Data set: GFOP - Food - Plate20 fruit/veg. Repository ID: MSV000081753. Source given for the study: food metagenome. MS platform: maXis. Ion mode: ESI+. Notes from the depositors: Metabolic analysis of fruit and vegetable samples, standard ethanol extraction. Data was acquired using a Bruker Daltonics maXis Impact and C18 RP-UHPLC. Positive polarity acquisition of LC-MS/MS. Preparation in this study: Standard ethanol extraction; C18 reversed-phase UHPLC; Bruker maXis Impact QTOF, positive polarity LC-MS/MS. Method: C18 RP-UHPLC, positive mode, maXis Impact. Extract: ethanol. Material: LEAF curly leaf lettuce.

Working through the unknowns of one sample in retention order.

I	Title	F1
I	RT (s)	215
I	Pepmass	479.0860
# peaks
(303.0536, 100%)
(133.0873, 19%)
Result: Neutral losses: C6H8O6 to 303.0536. Ion C21H19O13+, likely [M+H]+ of C21H18O13; structure open. Class: Flavonoids. This scan alone may not settle the call. (p = 0.86)

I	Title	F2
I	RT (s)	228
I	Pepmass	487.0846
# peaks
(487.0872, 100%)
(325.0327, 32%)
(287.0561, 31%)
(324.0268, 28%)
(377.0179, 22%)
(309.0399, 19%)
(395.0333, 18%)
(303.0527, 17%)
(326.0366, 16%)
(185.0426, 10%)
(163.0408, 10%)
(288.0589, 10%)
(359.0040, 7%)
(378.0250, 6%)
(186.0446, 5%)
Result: Neutral losses: C6H10O5 to 325.0327. Peaks explained: 325.0327 C15H10NaO7+, 185.0426 C6H10NaO5+, 163.0408 C9H7O3+. Likely Hyperoside, O=c1c(OC2OC(CO)C(O)C(O)C2O)c(-c2ccc(O)c(O)c2)oc2cc(O)cc(O)c12 or a close isomer (C21H20O12, [M+Na]+). Class: Flavonoids. (p = 0.76)

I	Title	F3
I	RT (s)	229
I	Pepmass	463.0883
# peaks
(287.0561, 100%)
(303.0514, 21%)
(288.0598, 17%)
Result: Neutral losses: C6H8O6 to 287.0561. Ion formula C21H19O12+; adduct and structure open. Class: Flavonoids. This scan alone may not settle the call. (p = 0.94).
Chance of each structure: O=C(O)C1OC(Oc2cc3c(O)cc(O)cc3[o+]c2-c2ccc(O)c(O)c2)C(O)C(O)C1O as [M]+ 0.08 | O=C(O)C1OC(Oc2cc(O)c3cc(O)c(-c4ccc(O)c(O)c4)[o+]c3c2)C(O)C(O)C1O as [M]+ 0.04 | Luteolin 7-glucuronide, O=C(O)C1OC(Oc2cc(O)c3c(=O)cc(-c4ccc(O)c(O)c4)oc3c2)C(O)C(O)C1O as [M+H]+ 0.03 | none of these 0.85

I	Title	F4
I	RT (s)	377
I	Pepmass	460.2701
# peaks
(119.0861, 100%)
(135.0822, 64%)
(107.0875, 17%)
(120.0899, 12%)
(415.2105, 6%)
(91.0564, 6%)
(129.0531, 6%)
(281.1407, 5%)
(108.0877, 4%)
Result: Best ion formula, uncertain: C26H38NO6+. This scan alone may not settle the call. (p = 0.72)

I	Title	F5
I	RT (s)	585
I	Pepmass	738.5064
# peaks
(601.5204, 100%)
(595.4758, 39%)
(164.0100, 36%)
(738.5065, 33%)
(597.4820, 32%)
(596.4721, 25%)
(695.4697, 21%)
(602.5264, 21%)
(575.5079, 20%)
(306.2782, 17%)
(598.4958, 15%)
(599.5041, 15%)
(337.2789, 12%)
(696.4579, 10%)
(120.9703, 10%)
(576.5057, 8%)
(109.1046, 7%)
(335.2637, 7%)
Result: Neutral losses: C3H6 to 696.4579. Assigned ions: 696.4579 C36H68NNaO8P+, 695.4697 C37H69NaO8P+, 601.5204 C37H70NaO4+, 599.5041 C37H68NaO4+, 306.2782 C18H37NNaO+, 164.0100 C2H8NNaO4P+. Ion C39H74NNaO8P+, likely [M+Na]+ of C39H74NO8P; structure open. Class: Glycerophospholipids. (p = 0.81)
